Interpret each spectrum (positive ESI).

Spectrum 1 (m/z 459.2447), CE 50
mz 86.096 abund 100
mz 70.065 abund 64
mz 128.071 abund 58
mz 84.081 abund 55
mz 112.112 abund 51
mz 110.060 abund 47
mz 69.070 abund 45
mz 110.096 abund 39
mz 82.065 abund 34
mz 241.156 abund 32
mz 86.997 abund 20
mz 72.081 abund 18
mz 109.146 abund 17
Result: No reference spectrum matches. No formula scored well. Low-mass fragments fit 128.071 C6H10NO2+, 112.112 C7H14N+, 110.096 C7H12N+, 110.060 C6H8NO+, 86.096 C5H12N+, 84.081 C5H10N+, 82.065 C5H8N+, 72.081 C4H10N+, 70.065 C4H8N+, 69.070 C5H9+. Possible markers: 86.096 (leucine or isoleucine immonium), 84.081 (lysine or pipecolate immonium), 70.065 (proline immonium). tR 9.6 min.

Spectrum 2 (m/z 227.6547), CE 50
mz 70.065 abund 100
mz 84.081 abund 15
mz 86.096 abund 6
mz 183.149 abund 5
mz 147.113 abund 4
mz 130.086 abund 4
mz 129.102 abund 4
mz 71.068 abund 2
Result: Likely multiply charged ion. Another ion of the same compound would help confirm this. Estimated probability 0.90. tR 9.6 min.

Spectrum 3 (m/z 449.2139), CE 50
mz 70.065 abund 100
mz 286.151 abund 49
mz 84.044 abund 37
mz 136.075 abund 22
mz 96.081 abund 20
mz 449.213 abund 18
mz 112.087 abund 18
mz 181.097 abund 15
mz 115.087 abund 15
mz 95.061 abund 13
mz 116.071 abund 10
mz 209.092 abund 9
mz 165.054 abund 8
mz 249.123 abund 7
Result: Best ion formula, uncertain: C20H29N6O6+. Estimated probability 0.82. tR 9.6 min.
Peak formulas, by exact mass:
70.065 = C4H8N+
84.044 = C4H6NO+
95.061 = C5H7N2+
96.081 = C6H10N+
112.087 = C5H10N3+
115.087 = C5H11N2O+
116.071 = C5H10NO2+
136.075 = C8H10NO+
165.054 = C9H9O3+
181.097 = C9H13N2O2+
209.092 = C10H13N2O3+
249.123 = C13H17N2O3+
286.151 = C11H20N5O4+
449.213 = C20H29N6O6+ precursor

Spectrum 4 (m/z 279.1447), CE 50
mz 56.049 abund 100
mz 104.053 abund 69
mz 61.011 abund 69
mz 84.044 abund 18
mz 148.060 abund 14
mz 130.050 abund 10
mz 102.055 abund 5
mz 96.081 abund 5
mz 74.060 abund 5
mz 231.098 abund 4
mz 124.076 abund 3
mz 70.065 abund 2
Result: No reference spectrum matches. No formula scored well. Low-mass fragments fit 130.050 C5H8NO3+, 84.044 C4H6NO+, 56.049 C3H6N+. Possible markers: 84.044 (glutamate or glutamine fragment). The spectrum may be mixed. tR 9.6 min.

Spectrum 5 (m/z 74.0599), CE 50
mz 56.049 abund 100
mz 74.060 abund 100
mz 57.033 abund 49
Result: C3H8NO+; most likely C3H7NO as [M+H]+. No structure assigned. Estimated probability 0.89. tR 9.6 min.
Chance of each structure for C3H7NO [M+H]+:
Aminoacetone, CC(=O)CN 39%
Propanamide, CCC(N)=O 9%
2-aminoprop-2-en-1-ol, C=C(N)CO 3%
something else 49%
Peak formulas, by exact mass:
56.049 = C3H6N+
57.033 = C3H5O+
74.060 = C3H8NO+ precursor

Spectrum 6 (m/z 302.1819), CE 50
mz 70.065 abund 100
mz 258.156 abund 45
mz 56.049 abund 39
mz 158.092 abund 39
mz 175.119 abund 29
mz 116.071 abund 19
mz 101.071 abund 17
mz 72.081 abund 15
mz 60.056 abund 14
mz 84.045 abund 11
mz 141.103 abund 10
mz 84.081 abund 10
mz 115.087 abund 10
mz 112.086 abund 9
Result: C12H24N5O4+; most likely C12H23N5O4 as [M+H]+. No structure assigned. Class: Carboxylic acids and derivatives. Estimated probability 0.72. tR 9.6 min.
Peak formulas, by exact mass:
56.049 = C3H6N+
70.065 = C4H8N+
72.081 = C4H10N+
84.045 = C4H6NO+
84.081 = C5H10N+
101.071 = C4H9N2O+
112.086 = C5H10N3+
115.087 = C5H11N2O+
116.071 = C5H10NO2+
141.103 = C7H13N2O+
158.092 = C6H12N3O2+
175.119 = C6H15N4O2+
258.156 = C10H20N5O3+

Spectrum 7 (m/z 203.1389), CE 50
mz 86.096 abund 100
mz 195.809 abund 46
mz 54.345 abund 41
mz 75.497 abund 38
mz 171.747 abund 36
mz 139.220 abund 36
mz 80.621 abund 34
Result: Composition C9H19N2O3+; not identified further. This scan alone may not settle the call. Some main peaks are unassigned, so the spectrum may be mixed. tR 9.6 min.

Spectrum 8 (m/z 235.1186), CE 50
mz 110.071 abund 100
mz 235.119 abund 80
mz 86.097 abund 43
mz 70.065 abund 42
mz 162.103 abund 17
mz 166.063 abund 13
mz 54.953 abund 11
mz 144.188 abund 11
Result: [M+H]+ of C11H14N4O2; probably Cyclo(his-pro), O=C1C(Cc2cnc[nH]2)N=C(O)C2CCCN12 or a near isomer. Estimated probability 0.84. tR 9.6 min.
Chance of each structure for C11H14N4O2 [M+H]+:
Cyclo(his-pro), O=C1C(Cc2cnc[nH]2)N=C(O)C2CCCN12 44%
something else 56%
Peak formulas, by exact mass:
70.065 = C4H8N+
86.097 = C5H12N+
110.071 = C5H8N3+
162.103 = C9H12N3+
235.119 = C11H15N4O2+ precursor

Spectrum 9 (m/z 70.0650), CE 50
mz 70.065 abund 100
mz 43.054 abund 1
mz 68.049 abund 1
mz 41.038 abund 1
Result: Composition C4H8N+; not identified further. Possibly formed in the source. Estimated probability 0.99. tR 9.7 min.
Peak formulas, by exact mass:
41.038 = C3H5+
43.054 = C3H7+
70.065 = C4H8N+ precursor

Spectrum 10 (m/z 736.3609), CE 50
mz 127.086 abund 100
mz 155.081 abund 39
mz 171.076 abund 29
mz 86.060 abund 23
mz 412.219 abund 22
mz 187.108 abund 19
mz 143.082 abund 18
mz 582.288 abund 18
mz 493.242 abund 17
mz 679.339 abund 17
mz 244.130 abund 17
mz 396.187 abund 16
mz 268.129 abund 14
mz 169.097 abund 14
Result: C32H50N9O11+; most likely C32H49N9O11 as [M+H]+. No structure assigned. Estimated probability 0.79. tR 9.7 min.
Chance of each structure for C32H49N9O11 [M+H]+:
CC(NC(=O)C1CCCN1C(=O)CNC(=O)C(C)NC(=O)C1CCCN1C(=O)CNC(=O)C1CC(O)CN1C(=O)C1CCCN1C(=O)CN)C(=O)O (in silico) 16%
something else 84%
Peak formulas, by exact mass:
86.060 = C4H8NO+
127.086 = C6H11N2O+
143.082 = C6H11N2O2+
155.081 = C7H11N2O2+
169.097 = C8H13N2O2+
171.076 = C7H11N2O3+
187.108 = C8H15N2O3+
582.288 = C25H40N7O9+
679.339 = C30H47N8O10+

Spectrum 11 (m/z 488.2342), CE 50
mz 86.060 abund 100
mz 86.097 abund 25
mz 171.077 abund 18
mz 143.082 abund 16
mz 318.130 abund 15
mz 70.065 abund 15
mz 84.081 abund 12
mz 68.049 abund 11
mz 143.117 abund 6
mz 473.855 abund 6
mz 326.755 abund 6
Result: [M+H]+ of C20H33N5O9; a weak lead is CC(C)CC(NC(=O)CN)C(=O)N1CC(O)CC1C(=O)NCC(=O)NC(CCC(=O)O)C(=O)O or something close to it. Estimated probability 0.51. tR 9.7 min.
Chance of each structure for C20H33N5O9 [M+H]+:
CC(C)CC(NC(=O)CN)C(=O)N1CC(O)CC1C(=O)NCC(=O)NC(CCC(=O)O)C(=O)O 24%
something else 76%
Peak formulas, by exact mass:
68.049 = C4H6N+
70.065 = C4H8N+
84.081 = C5H10N+
86.060 = C4H8NO+
86.097 = C5H12N+
143.082 = C6H11N2O2+
143.117 = C7H15N2O+
171.077 = C7H11N2O3+
318.130 = C12H20N3O7+

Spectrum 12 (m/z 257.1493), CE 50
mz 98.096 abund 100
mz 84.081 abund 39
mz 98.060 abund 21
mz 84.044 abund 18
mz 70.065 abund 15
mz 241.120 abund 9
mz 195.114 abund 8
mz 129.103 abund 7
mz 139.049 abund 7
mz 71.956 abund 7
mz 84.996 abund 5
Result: C12H21N2O4+; most likely C12H20N2O4 as [M+H]+. No structure assigned. Class: Carboxylic acids and derivatives. Estimated probability 0.72. tR 9.7 min.
Chance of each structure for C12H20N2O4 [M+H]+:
CCC(C)C(NC(=O)CN1CCCC1=O)C(=O)O 10%
CC(C)CC(NC(=O)C1CCCN1C=O)C(=O)O (in silico) 6%
CCC(C)C(NC(=O)C1CCCN1C=O)C(=O)O (in silico) 5%
CC(C)CC(NC(=O)CN1CCCC1=O)C(=O)O 3%
something else 76%
Peak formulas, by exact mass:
70.065 = C4H8N+
84.044 = C4H6NO+
84.081 = C5H10N+
98.060 = C5H8NO+
98.096 = C6H12N+
129.103 = C6H13N2O+
139.049 = C6H7N2O2+

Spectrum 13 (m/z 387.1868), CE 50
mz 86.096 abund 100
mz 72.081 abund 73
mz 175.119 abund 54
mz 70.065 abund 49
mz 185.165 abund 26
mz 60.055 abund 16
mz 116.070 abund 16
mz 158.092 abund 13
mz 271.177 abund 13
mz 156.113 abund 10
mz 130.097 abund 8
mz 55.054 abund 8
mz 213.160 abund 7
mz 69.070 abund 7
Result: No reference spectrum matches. Formula candidates: C16H27N4O7+ (score 0.70, explains 91%). Top candidate: [M+H]+ of C16H26N4O7. Under C16H27N4O7+: main product ions: 271.177 C12H23N4O3+, 213.160 C11H21N2O2+, 185.165 C10H21N2O+, 175.119 C6H15N4O2+, 158.092 C6H12N3O2+, 156.113 C7H14N3O+, 130.097 C5H12N3O+, 116.070 C5H10NO2+, 86.096 C5H12N+, 72.081 C4H10N+, 70.065 C4H8N+, 69.070 C5H9+, 55.054 C4H7+. The spectrum may be mixed. tR 9.7 min.

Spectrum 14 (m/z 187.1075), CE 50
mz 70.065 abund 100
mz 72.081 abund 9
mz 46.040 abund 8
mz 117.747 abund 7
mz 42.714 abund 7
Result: Composition C8H15N2O3+; not identified further. Possibly formed in the source. Estimated probability 0.98. tR 9.7 min.
Peak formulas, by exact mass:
70.065 = C4H8N+
72.081 = C4H10N+

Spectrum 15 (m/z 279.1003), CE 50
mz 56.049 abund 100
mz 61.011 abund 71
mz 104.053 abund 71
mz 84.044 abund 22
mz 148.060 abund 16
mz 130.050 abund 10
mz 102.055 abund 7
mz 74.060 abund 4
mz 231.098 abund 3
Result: [M+H]+ of C10H18N2O5S; a weak lead is Met-Glu, CSCCC(N)C(=O)NC(CCC(=O)O)C(=O)O or something close to it. Class: Carboxylic acids and derivatives. Estimated probability 0.61. tR 9.7 min.
Chance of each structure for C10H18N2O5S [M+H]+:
Met-Glu, CSCCC(N)C(=O)NC(CCC(=O)O)C(=O)O 61%
something else 39%
Peak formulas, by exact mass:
56.049 = C3H6N+
61.011 = C2H5S+
74.060 = C3H8NO+
84.044 = C4H6NO+
102.055 = C4H8NO2+
104.053 = C4H10NS+
130.050 = C5H8NO3+
148.060 = C5H10NO4+

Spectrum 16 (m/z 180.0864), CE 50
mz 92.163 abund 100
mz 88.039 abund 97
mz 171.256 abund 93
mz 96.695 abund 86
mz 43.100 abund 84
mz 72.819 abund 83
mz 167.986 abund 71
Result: Composition C6H14NO5+; not identified further. This scan alone may not settle the call. Some main peaks are unassigned, so the spectrum may be mixed. tR 9.7 min.

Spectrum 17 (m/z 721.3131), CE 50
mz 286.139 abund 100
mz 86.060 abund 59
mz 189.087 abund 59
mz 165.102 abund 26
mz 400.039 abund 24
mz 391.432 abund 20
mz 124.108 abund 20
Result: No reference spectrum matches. No formula scored well. Low-mass fragments fit 165.102 C9H13N2O+, 86.060 C4H8NO+. tR 9.7 min.

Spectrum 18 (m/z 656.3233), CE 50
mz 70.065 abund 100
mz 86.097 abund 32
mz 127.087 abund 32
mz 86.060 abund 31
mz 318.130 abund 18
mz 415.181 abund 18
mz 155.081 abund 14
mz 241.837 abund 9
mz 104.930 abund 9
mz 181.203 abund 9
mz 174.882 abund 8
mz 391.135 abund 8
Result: C28H46N7O11+; most likely C28H45N7O11 as [M+H]+. No structure assigned. Estimated probability 0.89. tR 9.7 min.
Peak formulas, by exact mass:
70.065 = C4H8N+
86.060 = C4H8NO+
86.097 = C5H12N+
127.087 = C6H11N2O+
155.081 = C7H11N2O2+
391.135 = C16H19N6O6+
415.181 = C17H27N4O8+

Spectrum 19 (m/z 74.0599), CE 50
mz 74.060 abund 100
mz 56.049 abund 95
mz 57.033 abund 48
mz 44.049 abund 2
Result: C3H8NO+; most likely C3H7NO as [M+H]+. No structure assigned. Estimated probability 0.91. tR 9.7 min.
Chance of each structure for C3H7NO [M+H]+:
Aminoacetone, CC(=O)CN 33%
Propanamide, CCC(N)=O 4%
something else 63%
Peak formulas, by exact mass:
56.049 = C3H6N+
57.033 = C3H5O+
74.060 = C3H8NO+ precursor

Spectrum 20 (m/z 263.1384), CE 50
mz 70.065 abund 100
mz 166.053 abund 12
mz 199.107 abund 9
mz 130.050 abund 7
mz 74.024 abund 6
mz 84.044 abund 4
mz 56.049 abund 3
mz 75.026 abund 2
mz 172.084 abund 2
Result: Best ion formula, uncertain: C14H19N2O3+. Possibly formed in the source. Estimated probability 0.57. The spectrum may be mixed. tR 9.7 min.
Peak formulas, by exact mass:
70.065 = C4H8N+
74.024 = C2H4NO2+
84.044 = C4H6NO+
130.050 = C5H8NO3+
166.053 = C11H6N2+•
199.107 = C9H15N2O3+

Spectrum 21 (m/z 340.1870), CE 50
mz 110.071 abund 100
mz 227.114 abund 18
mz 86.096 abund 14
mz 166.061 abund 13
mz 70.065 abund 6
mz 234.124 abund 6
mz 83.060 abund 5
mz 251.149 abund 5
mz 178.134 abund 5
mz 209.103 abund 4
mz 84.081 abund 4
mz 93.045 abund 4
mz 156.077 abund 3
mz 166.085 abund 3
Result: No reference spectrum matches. No formula scored well. Low-mass fragments fit 110.071 C5H8N3+, 86.096 C5H12N+, 70.065 C4H8N+. Possible markers: 110.071 (histidine immonium). The spectrum may be mixed. tR 9.7 min.

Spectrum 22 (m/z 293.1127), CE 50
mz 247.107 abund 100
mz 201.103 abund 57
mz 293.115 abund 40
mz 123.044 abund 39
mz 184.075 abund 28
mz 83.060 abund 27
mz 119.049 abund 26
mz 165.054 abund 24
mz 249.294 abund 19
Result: C14H17N2O5+; most likely C14H16N2O5 as [M+H]+. No structure assigned. Estimated probability 0.84. tR 9.7 min.
Peak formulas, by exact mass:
83.060 = C4H7N2+
119.049 = C8H7O+
123.044 = C7H7O2+
165.054 = C9H9O3+
184.075 = C12H10NO+
201.103 = C12H13N2O+
247.107 = C13H15N2O3+
293.115 = C14H17N2O5+ precursor

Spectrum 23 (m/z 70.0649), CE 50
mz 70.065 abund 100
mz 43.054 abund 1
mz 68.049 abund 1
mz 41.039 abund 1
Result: Composition C4H8N+; not identified further. Estimated probability 0.99. tR 9.7 min.
Peak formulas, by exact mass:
41.039 = C3H5+
43.054 = C3H7+
70.065 = C4H8N+ precursor

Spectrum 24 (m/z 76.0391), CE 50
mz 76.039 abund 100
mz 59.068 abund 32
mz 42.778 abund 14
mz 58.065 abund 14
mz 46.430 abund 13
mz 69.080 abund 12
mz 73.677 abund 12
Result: Best ion formula, uncertain: C2H6NO2+. This scan alone may not settle the call. tR 9.7 min.

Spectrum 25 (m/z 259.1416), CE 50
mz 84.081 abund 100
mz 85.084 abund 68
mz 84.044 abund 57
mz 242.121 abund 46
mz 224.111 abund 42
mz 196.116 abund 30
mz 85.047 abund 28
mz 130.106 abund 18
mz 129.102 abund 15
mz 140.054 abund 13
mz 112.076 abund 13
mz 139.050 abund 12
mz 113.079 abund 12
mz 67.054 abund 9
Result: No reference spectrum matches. No formula scored well. Low-mass fragments fit 139.050 C6H7N2O2+, 129.102 C6H13N2O+, 112.076 C6H10NO+, 84.081 C5H10N+, 84.044 C4H6NO+, 67.054 C5H7+. Possible markers: 84.081 (lysine or pipecolate immonium), 84.044 (glutamate or glutamine fragment). The spectrum may be mixed. tR 9.7 min.

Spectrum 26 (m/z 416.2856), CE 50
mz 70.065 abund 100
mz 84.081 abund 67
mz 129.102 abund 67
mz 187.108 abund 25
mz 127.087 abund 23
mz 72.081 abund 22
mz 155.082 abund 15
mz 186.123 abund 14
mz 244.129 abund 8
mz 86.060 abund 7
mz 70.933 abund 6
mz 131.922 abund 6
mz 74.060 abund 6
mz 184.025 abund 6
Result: Best ion formula, uncertain: C19H38N5O5+. Estimated probability 0.53. The spectrum may be mixed. tR 9.7 min.
Peak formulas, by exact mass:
70.065 = C4H8N+
72.081 = C4H10N+
74.060 = C3H8NO+
84.081 = C5H10N+
86.060 = C4H8NO+
127.087 = C6H11N2O+
129.102 = C6H13N2O+
155.082 = C7H11N2O2+
186.123 = C8H16N3O2+
187.108 = C8H15N2O3+
244.129 = C10H18N3O4+

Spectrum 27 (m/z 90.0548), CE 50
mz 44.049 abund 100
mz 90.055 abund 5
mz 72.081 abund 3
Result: Composition C3H8NO2+; not identified further. Possibly formed in the source. Estimated probability 1.00. tR 9.7 min.
Peak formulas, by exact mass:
44.049 = C2H6N+
90.055 = C3H8NO2+ precursor

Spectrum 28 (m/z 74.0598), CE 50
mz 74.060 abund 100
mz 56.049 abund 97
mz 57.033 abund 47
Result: C3H8NO+; most likely C3H7NO as [M+H]+. No structure assigned. Estimated probability 0.89. tR 9.8 min.
Chance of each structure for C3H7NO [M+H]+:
Aminoacetone, CC(=O)CN 39%
Propanamide, CCC(N)=O 9%
2-aminoprop-2-en-1-ol, C=C(N)CO 3%
something else 49%
Peak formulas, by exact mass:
56.049 = C3H6N+
57.033 = C3H5O+
74.060 = C3H8NO+ precursor

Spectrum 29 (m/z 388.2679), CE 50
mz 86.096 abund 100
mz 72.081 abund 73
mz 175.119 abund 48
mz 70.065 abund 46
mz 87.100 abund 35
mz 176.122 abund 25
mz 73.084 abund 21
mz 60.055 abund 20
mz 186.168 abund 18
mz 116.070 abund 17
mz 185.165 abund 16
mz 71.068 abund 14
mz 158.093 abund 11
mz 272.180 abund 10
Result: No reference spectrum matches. No formula scored well. Low-mass fragments fit 158.093 C6H12N3O2+, 116.070 C5H10NO2+, 86.096 C5H12N+, 72.081 C4H10N+, 70.065 C4H8N+. Possible markers: 86.096 (leucine or isoleucine immonium), 70.065 (proline immonium). tR 9.8 min.

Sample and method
Source: Escherichia coli
Instrument: Thermo Orbitrap Exploris 240
Run details: time: 4 h; strain: clinical isolate; material: culture supernatant; dose: 4x MIC
Title: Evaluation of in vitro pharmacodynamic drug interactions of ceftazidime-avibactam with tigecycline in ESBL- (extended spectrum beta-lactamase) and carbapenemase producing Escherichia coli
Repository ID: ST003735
